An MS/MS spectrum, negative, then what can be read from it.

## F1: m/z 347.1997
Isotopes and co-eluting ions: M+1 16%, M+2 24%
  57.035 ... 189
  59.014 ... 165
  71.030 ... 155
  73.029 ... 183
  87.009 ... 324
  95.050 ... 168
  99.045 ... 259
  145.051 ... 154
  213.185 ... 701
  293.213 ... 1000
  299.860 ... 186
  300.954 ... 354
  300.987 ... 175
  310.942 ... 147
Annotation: Likely formula C18H32O4 ([M+Cl]-, ion C18H32ClO4-). Likely class: Fatty Acyls. This ion alone may not settle the call. It comes off at 3.9 min. Energy setting: 28.
Peaks: 293.213 C18H29O3- (H3ClO lost); 145.051 C6H9O4-; 99.045 C5H7O2-; 95.050 C6H7O-; 87.009 C3H3O3-; 73.029 C3H5O2-; 59.014 C2H3O2-; 57.035 C3H5O-

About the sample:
Sample origin: Mus musculus
Instrument: Thermo Q Exactive HF hybrid Orbitrap
Preparation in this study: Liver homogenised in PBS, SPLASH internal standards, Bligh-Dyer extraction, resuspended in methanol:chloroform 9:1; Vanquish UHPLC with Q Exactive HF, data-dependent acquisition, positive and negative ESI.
Medium: standard chow diet
Material: liver
Study: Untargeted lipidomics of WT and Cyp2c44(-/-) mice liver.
